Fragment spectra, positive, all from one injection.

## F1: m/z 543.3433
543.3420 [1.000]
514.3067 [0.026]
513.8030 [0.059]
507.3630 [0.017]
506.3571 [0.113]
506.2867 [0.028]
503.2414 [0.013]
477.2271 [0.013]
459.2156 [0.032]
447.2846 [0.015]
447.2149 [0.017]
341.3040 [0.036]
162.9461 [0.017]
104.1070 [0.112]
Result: Fragments with one fitting formula: 104.1070 C5H14NO+. Possible markers: 104.1070 (choline). RT = 2.5 min

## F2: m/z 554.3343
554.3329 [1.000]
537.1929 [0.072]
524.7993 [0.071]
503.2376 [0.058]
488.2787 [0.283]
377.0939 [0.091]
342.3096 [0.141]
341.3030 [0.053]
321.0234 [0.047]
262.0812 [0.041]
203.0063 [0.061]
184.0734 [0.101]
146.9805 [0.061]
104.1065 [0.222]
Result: Fragments with one fitting formula: 104.1065 C5H14NO+. Possible markers: 104.1065 (choline). RT = 2.5 min

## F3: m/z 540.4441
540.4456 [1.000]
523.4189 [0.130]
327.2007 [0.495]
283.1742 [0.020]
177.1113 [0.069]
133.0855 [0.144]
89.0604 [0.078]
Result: Fragment formulas: 523.4189 C28H59O8+, 327.2007 C14H31O8+, 283.1742 C12H27O7+. Likely formula C28H58O8 ([M+NH4]+, ion C28H62NO8+). RT = 2.5 min.
Ranked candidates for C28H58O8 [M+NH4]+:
- CCCCCCCCCCCCCCOCCOCCOCCOCCOCCOCCOCCO: 26%
- CCCCCCCCCCCCC(C)OCCOCCOCCOCCOCCOCCOCCO (in silico): 6%
- none of these: 68%

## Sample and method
Study design: Pregnant sheep were exposed to three doses of bisphenol A (BPA) during gestation, and plasma lipid profiles were compared with untreated controls. The aim is to test whether gestational BPA exposure alters circulating free fatty acids and causes dyslipidemia.
Run type: pooled QC
Project: Metabolomics Workbench ST000686 - GNPS - Lipodomics and Gestational bisphenol A (BPA) exposure
MassIVE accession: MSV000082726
